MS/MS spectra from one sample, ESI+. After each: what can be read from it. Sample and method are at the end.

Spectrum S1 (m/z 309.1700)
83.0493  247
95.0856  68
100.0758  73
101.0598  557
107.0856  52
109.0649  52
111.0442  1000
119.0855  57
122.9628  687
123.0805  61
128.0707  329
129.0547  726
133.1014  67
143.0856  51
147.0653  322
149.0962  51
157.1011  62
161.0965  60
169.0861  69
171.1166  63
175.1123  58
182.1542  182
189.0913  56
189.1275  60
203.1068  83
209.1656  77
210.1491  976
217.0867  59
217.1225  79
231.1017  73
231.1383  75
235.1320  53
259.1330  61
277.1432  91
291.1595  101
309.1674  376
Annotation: The ion is C17H25O5+. This scan alone may not settle the call. Confidence 0.93. Retention 7.8 min.
Annotated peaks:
m/z 83.0493 C5H7O+
m/z 95.0856 C7H11+
m/z 101.0598 C5H9O2+
m/z 107.0856 C8H11+
m/z 109.0649 C7H9O+
m/z 111.0442 C6H7O2+
m/z 119.0855 C9H11+
m/z 123.0805 C8H11O+
m/z 129.0547 C6H9O3+
m/z 133.1014 C10H13+
m/z 143.0856 C11H11+
m/z 147.0653 C6H11O4+
m/z 149.0962 C10H13O+
m/z 157.1011 C12H13+
m/z 161.0965 C11H13O+
m/z 169.0861 C9H13O3+
m/z 171.1166 C13H15+
m/z 175.1123 C12H15O+
m/z 189.0913 C12H13O2+
m/z 189.1275 C13H17O+
m/z 203.1068 C13H15O2+
m/z 217.1225 C14H17O2+ (C3H8O3 lost)
m/z 231.1017 C14H15O3+ (C3H10O2 lost)
m/z 231.1383 C15H19O2+ (C2H6O3 lost)
m/z 259.1330 C16H19O3+ (CH6O2 lost)
m/z 277.1432 C16H21O4+ (CH4O lost)
m/z 291.1595 C17H23O4+ (H2O lost)
m/z 309.1674 precursor

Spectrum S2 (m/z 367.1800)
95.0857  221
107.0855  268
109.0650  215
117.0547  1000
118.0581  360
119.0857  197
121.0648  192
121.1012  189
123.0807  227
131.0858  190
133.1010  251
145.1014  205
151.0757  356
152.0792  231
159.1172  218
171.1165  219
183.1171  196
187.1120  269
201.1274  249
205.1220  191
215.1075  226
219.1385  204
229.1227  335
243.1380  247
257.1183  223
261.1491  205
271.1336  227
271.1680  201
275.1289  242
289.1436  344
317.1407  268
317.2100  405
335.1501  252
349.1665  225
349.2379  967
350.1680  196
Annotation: Small ions: 159.1172 C12H15+, 151.0757 C9H11O2+, 145.1014 C11H13+, 133.1010 C10H13+, 131.0858 C10H11+, 123.0807 C8H11O+, 121.1012 C9H13+, 121.0648 C8H9O+, 119.0857 C9H11+, 117.0547 C5H9O3+, 109.0650 C7H9O+, 107.0855 C8H11+, 95.0857 C7H11+. Formula: undetermined. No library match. Retention 7.9 min.

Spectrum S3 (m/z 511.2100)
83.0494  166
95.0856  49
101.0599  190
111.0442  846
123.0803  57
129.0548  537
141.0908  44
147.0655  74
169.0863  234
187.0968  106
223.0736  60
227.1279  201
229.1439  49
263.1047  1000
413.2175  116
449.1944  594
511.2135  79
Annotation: Ion formula probably C27H36KO7+. Confidence 0.53. Retention 7.9 min.
Annotated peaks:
m/z 83.0494 C5H7O+
m/z 95.0856 C7H11+
m/z 101.0599 C5H9O2+
m/z 111.0442 C6H7O2+
m/z 123.0803 C8H11O+
m/z 129.0548 C6H9O3+
m/z 141.0908 C8H13O2+
m/z 147.0655 C6H11O4+
m/z 169.0863 C9H13O3+
m/z 187.0968 C9H15O4+
m/z 223.0736 C10H16KO3+
m/z 227.1279 C12H19O4+
m/z 229.1439 C12H21O4+
m/z 263.1047 C13H20KO3+
m/z 511.2135 precursor

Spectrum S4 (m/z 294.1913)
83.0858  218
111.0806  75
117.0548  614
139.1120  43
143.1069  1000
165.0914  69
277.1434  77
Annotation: Ion C13H28NO6+, likely [M+NH4]+ of C13H24O6; structure open. Confidence 0.82. Retention 7.9 min.
Annotated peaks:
m/z 83.0858 C6H11+
m/z 111.0806 C7H11O+
m/z 117.0548 C5H9O3+
m/z 139.1120 C9H15O+
m/z 143.1069 C8H15O2+
m/z 165.0914 C10H13O2+

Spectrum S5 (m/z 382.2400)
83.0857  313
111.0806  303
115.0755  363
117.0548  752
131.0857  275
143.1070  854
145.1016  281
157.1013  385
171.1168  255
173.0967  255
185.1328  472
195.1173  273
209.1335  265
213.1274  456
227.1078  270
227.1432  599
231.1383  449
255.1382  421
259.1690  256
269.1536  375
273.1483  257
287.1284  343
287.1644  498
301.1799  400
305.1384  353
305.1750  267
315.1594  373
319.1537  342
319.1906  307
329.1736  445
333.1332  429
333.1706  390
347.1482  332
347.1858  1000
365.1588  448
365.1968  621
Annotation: Small ions: 171.1168 C13H15+, 157.1013 C12H13+, 145.1016 C11H13+, 143.1070 C8H15O2+, 131.0857 C10H11+, 117.0548 C5H9O3+, 115.0755 C6H11O2+, 111.0806 C7H11O+, 83.0857 C6H11+. Formula: undetermined. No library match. Retention 7.9 min.

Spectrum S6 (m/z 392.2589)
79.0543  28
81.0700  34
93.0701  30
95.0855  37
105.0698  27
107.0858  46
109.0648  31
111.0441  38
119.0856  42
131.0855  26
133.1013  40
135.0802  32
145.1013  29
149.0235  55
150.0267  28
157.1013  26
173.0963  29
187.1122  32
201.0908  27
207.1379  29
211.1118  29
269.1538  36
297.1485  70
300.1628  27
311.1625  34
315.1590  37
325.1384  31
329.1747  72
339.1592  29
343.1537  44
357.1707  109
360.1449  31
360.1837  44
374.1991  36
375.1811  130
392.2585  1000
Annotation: Small ions: 157.1013 C12H13+, 145.1013 C11H13+, 135.0802 C9H11O+, 133.1013 C10H13+, 131.0855 C10H11+, 119.0856 C9H11+, 111.0441 C6H7O2+, 109.0648 C7H9O+, 107.0858 C8H11+, 105.0698 C8H9+, 95.0855 C7H11+, 93.0701 C7H9+, 81.0700 C6H9+, 79.0543 C6H7+. Formula: undetermined. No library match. Retention 8.0 min.

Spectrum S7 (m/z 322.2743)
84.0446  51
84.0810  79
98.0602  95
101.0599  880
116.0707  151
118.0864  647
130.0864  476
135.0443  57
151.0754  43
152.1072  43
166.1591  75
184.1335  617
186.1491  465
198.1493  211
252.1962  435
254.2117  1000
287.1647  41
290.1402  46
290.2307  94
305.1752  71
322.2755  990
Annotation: Ion C20H36NO2+, likely [M+H]+ of C20H35NO2; structure open. Confidence 0.89. Retention 8.0 min.
Annotated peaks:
m/z 84.0446 C4H6NO+
m/z 84.0810 C5H10N+
m/z 98.0602 C5H8NO+
m/z 101.0599 C5H9O2+
m/z 116.0707 C5H10NO2+
m/z 118.0864 C5H12NO2+
m/z 130.0864 C6H12NO2+
m/z 135.0443 C8H7O2+
m/z 151.0754 C9H11O2+
m/z 152.1072 C9H14NO+
m/z 166.1591 C11H20N+
m/z 184.1335 C10H18NO2+
m/z 186.1491 C10H20NO2+
m/z 198.1493 C11H20NO2+
m/z 252.1962 C15H26NO2+ (C5H10 lost)
m/z 254.2117 C15H28NO2+ (C5H8 lost)
m/z 322.2755 precursor

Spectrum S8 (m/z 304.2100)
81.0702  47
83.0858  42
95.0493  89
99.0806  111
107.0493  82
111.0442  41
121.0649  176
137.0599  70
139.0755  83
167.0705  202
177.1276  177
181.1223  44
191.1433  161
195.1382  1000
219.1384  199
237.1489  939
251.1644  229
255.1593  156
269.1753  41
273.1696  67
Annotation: Small ions: 99.0806 C6H11O+, 95.0493 C6H7O+. Formula: undetermined. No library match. Retention 8.0 min.

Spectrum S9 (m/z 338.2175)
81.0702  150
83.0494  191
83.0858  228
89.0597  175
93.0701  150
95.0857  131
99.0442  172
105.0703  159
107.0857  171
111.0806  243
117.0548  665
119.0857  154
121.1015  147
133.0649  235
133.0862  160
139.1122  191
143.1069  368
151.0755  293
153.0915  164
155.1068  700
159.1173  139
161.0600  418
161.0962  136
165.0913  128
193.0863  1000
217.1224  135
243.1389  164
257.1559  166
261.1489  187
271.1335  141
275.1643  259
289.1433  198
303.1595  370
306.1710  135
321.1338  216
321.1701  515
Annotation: Ion C15H32NO7+, likely [M+NH4]+ of C15H28O7; structure open. This scan alone may not settle the call. Confidence 0.92. Retention 8.0 min.
Annotated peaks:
m/z 81.0702 C6H9+
m/z 83.0494 C5H7O+
m/z 83.0858 C6H11+
m/z 89.0597 C4H9O2+
m/z 93.0701 C7H9+
m/z 95.0857 C7H11+
m/z 99.0442 C5H7O2+
m/z 105.0703 C8H9+
m/z 107.0857 C8H11+
m/z 111.0806 C7H11O+
m/z 117.0548 C5H9O3+
m/z 119.0857 C9H11+
m/z 121.1015 C9H13+
m/z 133.0649 C9H9O+
m/z 133.0862 C6H13O3+
m/z 139.1122 C9H15O+
m/z 143.1069 C8H15O2+
m/z 151.0755 C9H11O2+
m/z 153.0915 C9H13O2+
m/z 155.1068 C9H15O2+
m/z 159.1173 C12H15+
m/z 161.0600 C10H9O2+
m/z 161.0962 C11H13O+
m/z 165.0913 C10H13O2+

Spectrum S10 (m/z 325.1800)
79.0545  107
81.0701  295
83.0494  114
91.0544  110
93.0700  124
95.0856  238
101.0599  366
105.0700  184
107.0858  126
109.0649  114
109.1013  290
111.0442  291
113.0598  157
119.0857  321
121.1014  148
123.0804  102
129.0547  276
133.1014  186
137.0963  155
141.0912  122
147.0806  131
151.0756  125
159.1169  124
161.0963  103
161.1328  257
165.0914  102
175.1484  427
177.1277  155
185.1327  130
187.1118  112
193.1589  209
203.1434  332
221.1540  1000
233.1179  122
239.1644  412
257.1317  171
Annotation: Ion formula probably C21H25O3+. This scan alone may not settle the call. Confidence 0.89. Retention 8.0 min.
Annotated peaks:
m/z 79.0545 C6H7+
m/z 81.0701 C6H9+
m/z 83.0494 C5H7O+
m/z 91.0544 C7H7+
m/z 93.0700 C7H9+
m/z 95.0856 C7H11+
m/z 101.0599 C5H9O2+
m/z 105.0700 C8H9+
m/z 107.0858 C8H11+
m/z 109.0649 C7H9O+
m/z 109.1013 C8H13+
m/z 111.0442 C6H7O2+
m/z 113.0598 C6H9O2+
m/z 119.0857 C9H11+
m/z 121.1014 C9H13+
m/z 123.0804 C8H11O+
m/z 129.0547 C6H9O3+
m/z 133.1014 C10H13+
m/z 137.0963 C9H13O+
m/z 141.0912 C8H13O2+
m/z 147.0806 C10H11O+
m/z 151.0756 C9H11O2+
m/z 159.1169 C12H15+
m/z 161.0963 C11H13O+
m/z 161.1328 C12H17+
m/z 165.0914 C10H13O2+
m/z 175.1484 C13H19+
m/z 177.1277 C12H17O+
m/z 185.1327 C14H17+
m/z 187.1118 C13H15O+
m/z 193.1589 C13H21O+
m/z 203.1434 C14H19O+
m/z 221.1540 C14H21O2+
m/z 233.1179 C14H17O3+ (C7H8 lost)

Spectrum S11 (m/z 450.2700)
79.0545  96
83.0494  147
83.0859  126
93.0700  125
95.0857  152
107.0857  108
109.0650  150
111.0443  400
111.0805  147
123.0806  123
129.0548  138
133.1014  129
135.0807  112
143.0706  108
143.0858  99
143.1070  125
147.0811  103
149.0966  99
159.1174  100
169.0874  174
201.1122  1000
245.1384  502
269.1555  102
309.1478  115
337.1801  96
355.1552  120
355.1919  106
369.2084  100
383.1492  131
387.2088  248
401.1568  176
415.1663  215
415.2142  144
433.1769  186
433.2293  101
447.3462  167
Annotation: Ion formula probably C21H40NO9+. Confidence 0.68. Retention 8.1 min.
Annotated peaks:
m/z 79.0545 C6H7+
m/z 83.0494 C5H7O+
m/z 83.0859 C6H11+
m/z 93.0700 C7H9+
m/z 95.0857 C7H11+
m/z 107.0857 C8H11+
m/z 109.0650 C7H9O+
m/z 111.0443 C6H7O2+
m/z 111.0805 C7H11O+
m/z 123.0806 C8H11O+
m/z 129.0548 C6H9O3+
m/z 133.1014 C10H13+
m/z 135.0807 C9H11O+
m/z 143.0706 C7H11O3+
m/z 143.0858 C11H11+
m/z 143.1070 C8H15O2+
m/z 147.0811 C10H11O+
m/z 149.0966 C10H13O+
m/z 159.1174 C12H15+
m/z 201.1122 C10H17O4+
m/z 245.1384 C12H21O5+

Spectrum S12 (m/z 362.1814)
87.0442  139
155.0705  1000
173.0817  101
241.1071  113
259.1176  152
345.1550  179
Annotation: [M+NH4]+ of C16H24O8; best candidate, uncertain: CC1CC(=O)OC(C)CC(=O)OC(C)CC(=O)OC(C)CC(=O)O1. Confidence 0.52. Retention 8.1 min.
Structure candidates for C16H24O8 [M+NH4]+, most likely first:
CC1CC(=O)OC(C)CC(=O)OC(C)CC(=O)OC(C)CC(=O)O1: 52%
other: 48%
Annotated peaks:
m/z 87.0442 C4H7O2+
m/z 155.0705 C8H11O3+
m/z 173.0817 C8H13O4+
m/z 241.1071 C12H17O5+
m/z 259.1176 C12H19O6+
m/z 345.1550 C16H25O8+ (NH3 lost)

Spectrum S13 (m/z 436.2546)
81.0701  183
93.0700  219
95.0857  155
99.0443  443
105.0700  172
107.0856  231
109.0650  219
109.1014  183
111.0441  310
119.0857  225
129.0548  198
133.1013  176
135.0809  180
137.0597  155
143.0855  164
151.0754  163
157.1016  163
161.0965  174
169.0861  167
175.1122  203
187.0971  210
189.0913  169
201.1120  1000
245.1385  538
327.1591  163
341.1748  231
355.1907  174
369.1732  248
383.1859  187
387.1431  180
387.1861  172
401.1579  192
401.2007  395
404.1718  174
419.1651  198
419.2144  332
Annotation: Ion C20H38NO9+, likely [M+NH4]+ of C20H34O9; structure open. Confidence 0.90. Retention 8.1 min.
Annotated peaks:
m/z 81.0701 C6H9+
m/z 93.0700 C7H9+
m/z 95.0857 C7H11+
m/z 99.0443 C5H7O2+
m/z 105.0700 C8H9+
m/z 107.0856 C8H11+
m/z 109.0650 C7H9O+
m/z 109.1014 C8H13+
m/z 111.0441 C6H7O2+
m/z 119.0857 C9H11+
m/z 129.0548 C6H9O3+
m/z 133.1013 C10H13+
m/z 135.0809 C9H11O+
m/z 137.0597 C8H9O2+
m/z 143.0855 C11H11+
m/z 151.0754 C9H11O2+
m/z 157.1016 C12H13+
m/z 161.0965 C11H13O+
m/z 169.0861 C9H13O3+
m/z 175.1122 C12H15O+
m/z 187.0971 C9H15O4+
m/z 189.0913 C12H13O2+
m/z 201.1120 C10H17O4+
m/z 245.1385 C12H21O5+

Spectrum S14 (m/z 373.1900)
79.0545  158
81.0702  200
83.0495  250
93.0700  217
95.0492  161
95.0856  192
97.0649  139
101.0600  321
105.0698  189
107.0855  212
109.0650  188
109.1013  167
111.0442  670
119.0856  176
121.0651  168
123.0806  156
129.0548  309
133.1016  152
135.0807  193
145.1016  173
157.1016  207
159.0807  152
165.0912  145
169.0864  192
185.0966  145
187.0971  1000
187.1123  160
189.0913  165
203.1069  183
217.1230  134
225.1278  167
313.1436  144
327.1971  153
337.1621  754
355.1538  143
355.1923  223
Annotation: The ion at 187.0971 would be the monomer if this is a proton-bound dimer. Small ions: 169.0864 C9H13O3+, 157.1016 C12H13+, 145.1016 C11H13+, 135.0807 C9H11O+, 133.1016 C10H13+, 129.0548 C6H9O3+, 123.0806 C8H11O+, 121.0651 C8H9O+, 119.0856 C9H11+, 111.0442 C6H7O2+, 109.1013 C8H13+, 109.0650 C7H9O+, 107.0855 C8H11+, 105.0698 C8H9+, 101.0600 C5H9O2+, 97.0649 C6H9O+, 95.0856 C7H11+, 95.0492 C6H7O+, 93.0700 C7H9+, 83.0495 C5H7O+, 81.0702 C6H9+, 79.0545 C6H7+. Formula: undetermined. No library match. Retention 8.1 min.

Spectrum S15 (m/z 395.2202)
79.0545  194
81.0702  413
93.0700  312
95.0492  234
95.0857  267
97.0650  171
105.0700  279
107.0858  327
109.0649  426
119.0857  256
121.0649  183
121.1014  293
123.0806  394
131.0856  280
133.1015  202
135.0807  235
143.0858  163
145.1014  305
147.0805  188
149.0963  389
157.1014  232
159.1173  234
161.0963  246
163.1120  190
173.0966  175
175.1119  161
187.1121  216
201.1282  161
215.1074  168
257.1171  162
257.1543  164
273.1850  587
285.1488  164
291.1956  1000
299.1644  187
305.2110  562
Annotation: Small ions: 163.1120 C11H15O+, 159.1173 C12H15+, 157.1014 C12H13+, 149.0963 C10H13O+, 145.1014 C11H13+, 143.0858 C11H11+, 135.0807 C9H11O+, 133.1015 C10H13+, 131.0856 C10H11+, 123.0806 C8H11O+, 121.1014 C9H13+, 121.0649 C8H9O+, 119.0857 C9H11+, 109.0649 C7H9O+, 107.0858 C8H11+, 105.0700 C8H9+, 97.0650 C6H9O+, 95.0857 C7H11+, 95.0492 C6H7O+, 93.0700 C7H9+, 81.0702 C6H9+, 79.0545 C6H7+. Candidate ion formulas, none certain: C23H32NaO4+, score 0.09. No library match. Retention 8.1 min.

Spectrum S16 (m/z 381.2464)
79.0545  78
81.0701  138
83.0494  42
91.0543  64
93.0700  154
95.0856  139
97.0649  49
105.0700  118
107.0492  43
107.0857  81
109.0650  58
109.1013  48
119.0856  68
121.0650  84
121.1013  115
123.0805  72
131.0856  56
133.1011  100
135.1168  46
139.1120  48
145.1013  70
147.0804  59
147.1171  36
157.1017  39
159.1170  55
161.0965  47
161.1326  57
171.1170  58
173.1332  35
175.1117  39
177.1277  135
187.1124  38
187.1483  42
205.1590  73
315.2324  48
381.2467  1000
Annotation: Candidate ion formulas, none certain: C22H37O3S+, score 0.57. If C22H37O3S+: peaks explained: 315.2324 C21H31O2+, 205.1590 C14H21O+, 187.1483 C14H19+, 187.1124 C13H15O+, 177.1277 C12H17O+, 175.1117 C12H15O+, 173.1332 C13H17+, 171.1170 C13H15+, 161.1326 C12H17+, 161.0965 C11H13O+, 159.1170 C12H15+, 157.1017 C12H13+, 147.1171 C11H15+, 147.0804 C10H11O+, 145.1013 C11H13+, 139.1120 C9H15O+, 135.1168 C10H15+, 133.1011 C10H13+, 131.0856 C10H11+, 123.0805 C8H11O+, 121.1013 C9H13+, 121.0650 C8H9O+, 119.0856 C9H11+, 109.1013 C8H13+, 109.0650 C7H9O+, 107.0857 C8H11+, 107.0492 C7H7O+, 105.0700 C8H9+, 97.0649 C6H9O+, 95.0856 C7H11+, 93.0700 C7H9+, 91.0543 C7H7+, 83.0494 C5H7O+, 81.0701 C6H9+, 79.0545 C6H7+. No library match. Retention 8.2 min.

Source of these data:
Source given for the study: environmental samples
Acquired on: Q Exactive
Preparation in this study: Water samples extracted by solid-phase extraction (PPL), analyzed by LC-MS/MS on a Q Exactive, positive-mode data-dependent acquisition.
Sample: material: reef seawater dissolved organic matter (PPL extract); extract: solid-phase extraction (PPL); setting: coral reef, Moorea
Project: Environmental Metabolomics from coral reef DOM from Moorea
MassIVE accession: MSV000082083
